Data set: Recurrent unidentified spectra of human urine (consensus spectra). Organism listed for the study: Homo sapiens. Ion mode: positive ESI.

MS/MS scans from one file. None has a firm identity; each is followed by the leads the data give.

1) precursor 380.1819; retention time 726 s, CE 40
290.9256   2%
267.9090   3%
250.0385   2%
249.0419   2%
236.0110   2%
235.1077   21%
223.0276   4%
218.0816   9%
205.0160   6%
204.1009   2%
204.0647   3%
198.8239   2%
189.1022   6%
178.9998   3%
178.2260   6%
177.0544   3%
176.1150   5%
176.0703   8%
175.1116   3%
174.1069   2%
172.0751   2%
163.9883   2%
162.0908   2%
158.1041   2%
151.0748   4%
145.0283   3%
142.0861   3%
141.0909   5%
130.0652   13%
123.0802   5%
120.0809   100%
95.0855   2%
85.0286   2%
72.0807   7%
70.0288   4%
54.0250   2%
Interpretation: Likely formula C18H25N3O6 ([M+H]+, ion C18H26N3O6+).
Fragment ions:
72.0807: C4H10N+
120.0809: C8H10N+
123.0802: C8H11O+
130.0652: C9H8N+
141.0909: C8H13O2+
176.0703: C10H10NO2+
189.1022: C11H13N2O+ (C7H13NO5 lost)
218.0816: C12H12NO3+ (C6H14N2O3 lost)
235.1077: C12H15N2O3+ (C6H11NO3 lost)
Possible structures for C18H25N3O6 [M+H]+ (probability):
Phe-Asp-Val, CC(C)C(NC(=O)C(CC(=O)O)NC(=O)C(N)Cc1ccccc1)C(=O)O, p=0.08
Asp-Phe-Val, CC(C)C(NC(=O)C(Cc1ccccc1)NC(=O)C(N)CC(=O)O)C(=O)O, p=0.06
Val-Phe-Asp, CC(C)C(N)C(=O)NC(Cc1ccccc1)C(=O)NC(CC(=O)O)C(=O)O, p=0.05
CC(C)C(NC(=O)C(Cc1ccccc1)NC(=O)C(CO)NC=O)C(=O)O (in silico), p=0.04
not listed, p=0.77

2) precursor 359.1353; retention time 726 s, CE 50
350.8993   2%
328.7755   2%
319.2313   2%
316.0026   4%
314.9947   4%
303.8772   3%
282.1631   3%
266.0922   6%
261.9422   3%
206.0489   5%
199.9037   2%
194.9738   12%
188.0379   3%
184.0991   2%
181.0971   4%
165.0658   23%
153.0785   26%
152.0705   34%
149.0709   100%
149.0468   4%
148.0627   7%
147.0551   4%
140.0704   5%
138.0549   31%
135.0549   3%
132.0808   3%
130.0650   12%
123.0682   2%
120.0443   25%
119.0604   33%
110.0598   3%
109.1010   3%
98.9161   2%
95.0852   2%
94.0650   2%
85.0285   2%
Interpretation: Ion formula probably C17H19N4O5+.
Fragment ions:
119.0604: C7H7N2+
120.0443: C7H6NO+
130.0650: C9H8N+
138.0549: C7H8NO2+
140.0704: C7H10NO2+
147.0551: C8H7N2O+
149.0468: C6H5N4O+
149.0709: C8H9N2O+
152.0705: C8H10NO2+
153.0785: C8H11NO2+•
165.0658: C8H9N2O2+ (C9H10N2O3 lost)
266.0922: C15H12N3O2+ (C2H7NO3 lost)

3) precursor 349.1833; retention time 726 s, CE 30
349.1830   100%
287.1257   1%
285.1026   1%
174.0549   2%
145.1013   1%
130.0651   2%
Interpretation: Ion formula probably C14H30NaO8+. This ion alone may not settle the call.

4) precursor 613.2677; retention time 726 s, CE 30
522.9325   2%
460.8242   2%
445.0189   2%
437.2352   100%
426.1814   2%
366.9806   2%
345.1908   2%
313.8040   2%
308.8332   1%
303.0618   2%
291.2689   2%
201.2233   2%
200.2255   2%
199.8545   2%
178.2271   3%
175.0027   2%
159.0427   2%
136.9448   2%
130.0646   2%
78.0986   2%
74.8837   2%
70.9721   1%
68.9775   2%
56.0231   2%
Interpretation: Likely formula C24H46O16 ([M+Na]+, ion C24H46NaO16+). Class: Organooxygen compounds. This ion alone may not settle the call.
Fragment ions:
437.2352: C18H38NaO10+ (C6H8O6 lost)

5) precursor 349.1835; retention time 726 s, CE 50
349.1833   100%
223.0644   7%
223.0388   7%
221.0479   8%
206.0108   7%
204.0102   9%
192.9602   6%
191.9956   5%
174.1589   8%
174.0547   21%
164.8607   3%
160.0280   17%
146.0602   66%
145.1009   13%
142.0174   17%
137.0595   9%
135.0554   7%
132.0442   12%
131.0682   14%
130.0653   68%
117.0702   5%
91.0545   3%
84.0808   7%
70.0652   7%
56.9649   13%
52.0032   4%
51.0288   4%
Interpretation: Fragments with one fitting formula: 132.0442 C8H6NO+, 130.0653 C9H8N+, 117.0702 C9H9+, 91.0545 C7H7+, 84.0808 C5H10N+, 70.0652 C4H8N+.

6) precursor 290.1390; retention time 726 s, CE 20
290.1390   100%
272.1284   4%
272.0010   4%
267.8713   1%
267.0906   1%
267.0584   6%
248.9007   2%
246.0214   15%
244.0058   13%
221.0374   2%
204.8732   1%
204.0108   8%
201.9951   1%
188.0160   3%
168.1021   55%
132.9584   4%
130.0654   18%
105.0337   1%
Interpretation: Tentatively Benzoylecgonine, CN1C2CCC1C(C(=O)O)C(OC(=O)c1ccccc1)C2 or a related isomer (C16H19NO4, [M+H]+). Class: Benzene and substituted derivatives.
Fragment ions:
130.0654: C9H8N+ (C7H12O4 lost)
168.1021: C9H14NO2+ (C7H6O2 lost)
272.1284: C16H18NO3+ (H2O lost)
290.1390: C16H20NO4+ precursor
Possible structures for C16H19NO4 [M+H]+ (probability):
Norcocaine, COC(=O)C1C2CCC(CC1OC(=O)c1ccccc1)N2, p=0.30
Benzoylecgonine, CN1C2CCC1C(C(=O)O)C(OC(=O)c1ccccc1)C2, p=0.30
not listed, p=0.40

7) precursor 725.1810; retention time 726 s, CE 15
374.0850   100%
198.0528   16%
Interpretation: Ion formula probably C32H34N2NaO16+. A better scan would help confirm this.
Fragment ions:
198.0528: C10H9NNaO2+
374.0850: C16H17NNaO8+

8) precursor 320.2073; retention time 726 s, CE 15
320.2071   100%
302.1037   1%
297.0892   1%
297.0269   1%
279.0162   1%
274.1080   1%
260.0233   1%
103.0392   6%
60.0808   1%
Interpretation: A weak lead: CAR 8:0;O2, C15H29NO6, [M+H]+. A better scan would help confirm this.
Fragment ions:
60.0808: C3H10N+
103.0392: C4H7O3+
320.2071: C15H30NO6+ precursor

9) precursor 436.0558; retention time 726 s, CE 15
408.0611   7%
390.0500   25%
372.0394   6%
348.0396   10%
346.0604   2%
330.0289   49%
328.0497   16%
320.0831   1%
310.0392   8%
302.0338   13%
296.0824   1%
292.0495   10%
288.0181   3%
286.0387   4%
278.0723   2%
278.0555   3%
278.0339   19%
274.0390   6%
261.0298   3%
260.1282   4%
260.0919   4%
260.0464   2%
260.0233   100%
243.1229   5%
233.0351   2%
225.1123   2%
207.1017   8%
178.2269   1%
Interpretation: Losses from the precursor: CH2O2 to 390.0500, C6H8O6 to 260.0233. Candidate ion formulas, none certain: C19H19ClN3O3S2+ 0.39; C15H20NO10P2+ 0.11.

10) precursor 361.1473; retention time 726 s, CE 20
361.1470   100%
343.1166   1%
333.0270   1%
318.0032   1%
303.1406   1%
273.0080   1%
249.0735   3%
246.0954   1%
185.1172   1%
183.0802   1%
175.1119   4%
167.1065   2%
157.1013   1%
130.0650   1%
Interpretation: Fragments with one fitting formula: 157.1013 C12H13+, 130.0650 C9H8N+. Candidate ion formulas, none certain: C20H25O4S+ 0.48; C14H26NaO9+ 0.39.

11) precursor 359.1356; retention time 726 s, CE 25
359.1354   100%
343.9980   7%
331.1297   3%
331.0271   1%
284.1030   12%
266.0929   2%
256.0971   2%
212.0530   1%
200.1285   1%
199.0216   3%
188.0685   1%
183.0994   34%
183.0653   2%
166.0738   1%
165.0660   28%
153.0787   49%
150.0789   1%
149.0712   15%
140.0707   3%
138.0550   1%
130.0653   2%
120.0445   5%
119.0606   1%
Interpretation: Losses from the precursor: C2H5NO2 to 284.1030. Fragments with one fitting formula: 140.0707 C7H10NO2+.

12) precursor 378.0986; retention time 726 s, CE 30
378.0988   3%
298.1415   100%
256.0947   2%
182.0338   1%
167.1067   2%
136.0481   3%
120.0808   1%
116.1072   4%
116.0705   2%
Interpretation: Losses from the precursor: SO3 to 298.1415. Candidate ion formulas, none certain: C16H21NNaO6S+ 0.10.

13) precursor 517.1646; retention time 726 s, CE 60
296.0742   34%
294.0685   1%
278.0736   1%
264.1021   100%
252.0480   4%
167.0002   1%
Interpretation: Candidate ion formulas, none certain: C25H29N2O8S+ 0.44.

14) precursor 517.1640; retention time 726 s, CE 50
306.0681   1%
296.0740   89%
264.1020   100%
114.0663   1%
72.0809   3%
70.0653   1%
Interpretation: Candidate ion formulas, none certain: C19H30N2NaO13+ 0.17.

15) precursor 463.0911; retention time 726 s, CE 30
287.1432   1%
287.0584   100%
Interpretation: Tentatively Oxazepam glucuronide, O=C1Nc2ccc(Cl)cc2C(c2ccccc2)=NC1OC1OC(C(=O)O)C(O)C(O)C1O or a related isomer (C21H19ClN2O8, [M+H]+).
Fragment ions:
287.0584: C15H12ClN2O2+ (C6H8O6 lost)
Possible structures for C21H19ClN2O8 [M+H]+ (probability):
Oxazepam glucuronide, O=C1Nc2ccc(Cl)cc2C(c2ccccc2)=NC1OC1OC(C(=O)O)C(O)C(O)C1O, p=0.58
not listed, p=0.42

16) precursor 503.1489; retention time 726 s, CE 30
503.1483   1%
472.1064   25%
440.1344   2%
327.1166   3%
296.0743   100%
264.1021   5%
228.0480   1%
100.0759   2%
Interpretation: Losses from the precursor: CH5N to 472.1064. Candidate ion formulas, none certain: C24H27N2O8S+ 0.71. Under C24H27N2O8S+: main product ions: 472.1064 C23H22NO8S+, 296.0743 C17H14NO2S+, 264.1021 C17H14NO2+.
